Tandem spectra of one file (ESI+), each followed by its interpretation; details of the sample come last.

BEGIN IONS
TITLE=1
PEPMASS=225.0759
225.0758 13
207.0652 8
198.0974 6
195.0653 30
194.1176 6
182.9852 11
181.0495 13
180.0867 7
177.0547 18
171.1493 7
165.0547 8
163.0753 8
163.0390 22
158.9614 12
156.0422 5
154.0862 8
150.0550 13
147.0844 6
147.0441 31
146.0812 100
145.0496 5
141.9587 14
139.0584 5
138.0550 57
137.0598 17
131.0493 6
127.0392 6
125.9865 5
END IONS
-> Tentative composition C11H13O5+. Much of the strong signal is not assigned to this ion.

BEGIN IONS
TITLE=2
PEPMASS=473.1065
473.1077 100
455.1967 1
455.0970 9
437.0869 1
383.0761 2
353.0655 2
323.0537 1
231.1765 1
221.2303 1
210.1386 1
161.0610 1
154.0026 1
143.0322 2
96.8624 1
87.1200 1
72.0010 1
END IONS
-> [M+Na]+ of C21H22O11; a weak lead is O=C1CC(c2ccc(O)c(O)c2)Oc2cc(O)c(C3OC(CO)C(O)C(O)C3O)c(O)c21 or something close to it.
Fragment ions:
- 143.0322 C4H8NaO4+
- 161.0610 C10H9O2+
- 323.0537 C16H12NaO6+
- 353.0655 C17H14NaO7+
- 383.0761 C18H16NaO8+
- 455.0970 C21H20NaO10+
- 473.1077 C21H22NaO11+ (precursor)

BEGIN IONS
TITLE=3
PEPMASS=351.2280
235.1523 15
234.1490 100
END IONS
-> Tentative composition C19H31N2O4+.

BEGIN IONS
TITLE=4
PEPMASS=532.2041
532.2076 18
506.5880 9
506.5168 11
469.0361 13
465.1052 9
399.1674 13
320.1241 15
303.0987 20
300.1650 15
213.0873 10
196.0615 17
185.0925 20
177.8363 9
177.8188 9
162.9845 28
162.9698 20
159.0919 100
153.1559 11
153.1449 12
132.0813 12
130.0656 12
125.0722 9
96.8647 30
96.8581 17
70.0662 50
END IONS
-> Tentative composition C24H30N5O9+.
Fragment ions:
- 70.0662 C4H8N+
- 125.0722 C6H9N2O+
- 130.0656 C9H8N+
- 132.0813 C9H10N+
- 159.0919 C10H11N2+
- 185.0925 C8H13N2O3+
- 196.0615 C9H10NO4+
- 213.0873 C9H13N2O4+
- 303.0987 C15H15N2O5+
- 320.1241 C12H20N2O8+•
- 532.2076 C24H30N5O9+ (precursor)
Chance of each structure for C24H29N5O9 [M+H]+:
- O=C(O)CC(NC(=O)C(Cc1c[nH]c2ccccc12)NC(=O)C(CC(=O)O)NC(=O)C1CCCN1)C(=O)O (in silico) (0.08)
- NC(Cc1c[nH]c2ccccc12)C(=O)N1CCCC1C(=O)NC(CC(=O)O)C(=O)NC(CC(=O)O)C(=O)O (in silico) (0.03)
- none of these (0.89)

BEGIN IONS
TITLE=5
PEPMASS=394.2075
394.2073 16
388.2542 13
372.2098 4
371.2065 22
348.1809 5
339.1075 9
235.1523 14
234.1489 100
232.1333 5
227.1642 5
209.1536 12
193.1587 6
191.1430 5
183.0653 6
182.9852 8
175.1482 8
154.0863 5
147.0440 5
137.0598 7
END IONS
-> Composition C17H32NO9+; not identified further. A better scan would help confirm this.

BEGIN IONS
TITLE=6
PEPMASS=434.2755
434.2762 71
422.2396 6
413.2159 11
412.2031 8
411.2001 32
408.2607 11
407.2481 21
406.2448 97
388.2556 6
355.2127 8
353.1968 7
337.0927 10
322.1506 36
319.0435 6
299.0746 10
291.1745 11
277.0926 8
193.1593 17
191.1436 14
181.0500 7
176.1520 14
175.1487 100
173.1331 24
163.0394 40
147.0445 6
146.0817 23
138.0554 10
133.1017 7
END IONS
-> Tentative composition C21H40NO8+.
Fragment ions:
- 133.1017 C10H13+
- 138.0554 C7H8NO2+
- 146.0817 C6H12NO3+
- 147.0445 C9H7O2+
- 163.0394 C9H7O3+
- 173.1331 C13H17+
- 175.1487 C13H19+
- 181.0500 C9H9O4+
- 191.1436 C13H19O+
- 193.1593 C13H21O+
- 277.0926 C11H17O8+
- 322.1506 C13H24NO8+
- 353.1968 C19H29O6+
- 355.2127 C19H31O6+
- 406.2448 C19H36NO8+
- 408.2607 C19H38NO8+
- 434.2762 C21H40NO8+ (precursor)

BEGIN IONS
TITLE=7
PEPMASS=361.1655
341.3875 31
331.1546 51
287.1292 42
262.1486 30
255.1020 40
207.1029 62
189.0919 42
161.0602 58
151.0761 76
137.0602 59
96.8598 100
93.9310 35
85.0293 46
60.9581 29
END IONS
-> Ion C20H25O6+, likely [M+H]+ of C20H24O6; structure open.
Fragment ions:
- 85.0293 C4H5O2+
- 137.0602 C8H9O2+
- 151.0761 C9H11O2+
- 161.0602 C10H9O2+
- 189.0919 C12H13O2+
- 207.1029 C12H15O3+
- 255.1020 C16H15O3+
- 287.1292 C17H19O4+
- 331.1546 C19H23O5+
Chance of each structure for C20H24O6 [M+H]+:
- Dibenzo-18-crown-6, c1ccc2c(c1)OCCOCCOc1ccccc1OCCOCCO2 (0.32)
- Isolariciresinol, COc1cc(C2c3cc(O)c(OC)cc3CC(CO)C2CO)ccc1O (0.05)
- none of these (0.63)

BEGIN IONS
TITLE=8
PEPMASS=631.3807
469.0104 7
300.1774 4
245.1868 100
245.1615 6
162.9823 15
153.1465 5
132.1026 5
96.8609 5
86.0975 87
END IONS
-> Low-mass fragments fit 132.1026 C6H14NO2+, 86.0975 C5H12N+. Commonly read as 86.0975 (leucine or isoleucine immonium), though other structures fit.

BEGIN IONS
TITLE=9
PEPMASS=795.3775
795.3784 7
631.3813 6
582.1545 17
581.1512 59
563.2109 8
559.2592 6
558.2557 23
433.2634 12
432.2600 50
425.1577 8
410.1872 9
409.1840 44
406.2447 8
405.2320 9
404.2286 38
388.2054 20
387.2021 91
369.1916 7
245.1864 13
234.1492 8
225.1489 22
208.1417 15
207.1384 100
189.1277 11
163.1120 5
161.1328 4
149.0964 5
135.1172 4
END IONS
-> Tentative composition C38H60NaO16+. A better scan would help confirm this.
Fragment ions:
- 135.1172 C10H15+
- 149.0964 C10H13O+
- 161.1328 C12H17+
- 163.1120 C11H15O+
- 189.1277 C13H17O+
- 207.1384 C13H19O2+
- 225.1489 C13H21O3+
- 563.2109 C26H36NaO12+
- 581.1512 C24H30NaO15+
- 795.3784 C38H60NaO16+ (precursor)

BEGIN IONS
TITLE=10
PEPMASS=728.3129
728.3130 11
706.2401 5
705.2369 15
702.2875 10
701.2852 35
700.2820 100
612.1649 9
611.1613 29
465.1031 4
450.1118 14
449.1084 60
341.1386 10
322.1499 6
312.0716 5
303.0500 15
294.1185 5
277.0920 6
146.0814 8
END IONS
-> Tentative composition C34H50NO16+. A better scan would help confirm this.
Fragment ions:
- 277.0920 C11H17O8+
- 322.1499 C13H24NO8+
- 341.1386 C20H21O5+
- 449.1084 C21H21O11+
- 465.1031 C21H21O12+
- 700.2820 C32H46NO16+
- 728.3130 C34H50NO16+ (precursor)

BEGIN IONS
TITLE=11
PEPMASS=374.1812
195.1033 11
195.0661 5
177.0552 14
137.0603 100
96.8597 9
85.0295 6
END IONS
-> [M+NH4]+ of C17H24O8; a weak lead is Zingerone I(2)-glucopyranoside, COc1cc(CCC(C)=O)ccc1OC1OC(CO)C(O)C(O)C1O or something close to it. Class: Organooxygen compounds.
Fragment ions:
- 85.0295 C4H5O2+
- 137.0603 C8H9O2+
- 177.0552 C10H9O3+
- 195.0661 C10H11O4+
- 195.1033 C11H15O3+
Chance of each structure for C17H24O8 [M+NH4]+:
- Zingerone I(2)-glucopyranoside, COc1cc(CCC(C)=O)ccc1OC1OC(CO)C(O)C(O)C1O (0.66)
- none of these (0.34)

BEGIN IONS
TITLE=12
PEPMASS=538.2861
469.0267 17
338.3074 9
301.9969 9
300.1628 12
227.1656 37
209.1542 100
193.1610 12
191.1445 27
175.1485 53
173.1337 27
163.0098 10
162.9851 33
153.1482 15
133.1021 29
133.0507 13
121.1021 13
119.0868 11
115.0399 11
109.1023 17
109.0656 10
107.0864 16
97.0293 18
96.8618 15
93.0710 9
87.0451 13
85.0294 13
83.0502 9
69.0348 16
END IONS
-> Ion C24H44NO12+, likely [M+NH4]+ of C24H40O12; structure open.
Fragment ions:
- 69.0348 C4H5O+
- 83.0502 C5H7O+
- 85.0294 C4H5O2+
- 87.0451 C4H7O2+
- 93.0710 C7H9+
- 97.0293 C5H5O2+
- 107.0864 C8H11+
- 109.0656 C7H9O+
- 109.1023 C8H13+
- 115.0399 C5H7O3+
- 119.0868 C9H11+
- 121.1021 C9H13+
- 133.0507 C5H9O4+
- 133.1021 C10H13+
- 173.1337 C13H17+
- 175.1485 C13H19+
- 191.1445 C13H19O+
- 209.1542 C13H21O2+
- 227.1656 C13H23O3+
- 338.3074 C21H40NO2+
Chance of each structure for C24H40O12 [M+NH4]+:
- CC(C=CC1(O)C(C)CC(=O)CC1(C)C)OC1OC(COC2OCC(O)C(O)C2O)C(O)C(O)C1O (0.08)
- 7,8-Dihydrovomifoliol 9-[apiosyl-(1->6)-glucoside], CC1=CC(=O)CC(C)(C)C1(O)CCC(C)OC1OC(COC2OCC(O)(CO)C2O)C(O)C(O)C1O (0.06)
- CC1=CC(=O)CC(C)(C)C1(O)CCC(C)OC1OC(COC2OC(CO)C(O)C2O)C(O)C(O)C1O (0.04)
- none of these (0.82)

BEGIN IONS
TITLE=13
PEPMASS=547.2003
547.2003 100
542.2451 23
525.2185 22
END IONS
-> Composition C22H36NaO14+; not identified further. A better scan would help confirm this.

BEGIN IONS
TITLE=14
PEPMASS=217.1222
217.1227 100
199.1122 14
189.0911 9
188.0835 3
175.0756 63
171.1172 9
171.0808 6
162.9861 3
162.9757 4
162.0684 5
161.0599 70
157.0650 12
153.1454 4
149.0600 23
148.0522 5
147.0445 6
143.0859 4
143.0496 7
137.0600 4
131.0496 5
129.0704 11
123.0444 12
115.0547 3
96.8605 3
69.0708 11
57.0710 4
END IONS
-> Tentative composition C14H17O2+. The call may need more than this one scan.
Fragment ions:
- 57.0710 C4H9+
- 69.0708 C5H9+
- 115.0547 C9H7+
- 123.0444 C7H7O2+
- 129.0704 C10H9+
- 131.0496 C9H7O+
- 137.0600 C8H9O2+
- 143.0496 C10H7O+
- 143.0859 C11H11+
- 147.0445 C9H7O2+
- 149.0600 C9H9O2+
- 157.0650 C11H9O+
- 161.0599 C10H9O2+
- 171.0808 C12H11O+
- 171.1172 C13H15+
- 175.0756 C11H11O2+
- 189.0911 C12H13O2+
- 199.1122 C14H15O+
- 217.1227 C14H17O2+ (precursor)

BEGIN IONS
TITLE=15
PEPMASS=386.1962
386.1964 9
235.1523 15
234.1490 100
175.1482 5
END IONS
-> Tentative composition C22H28NO5+. A better scan would help confirm this.
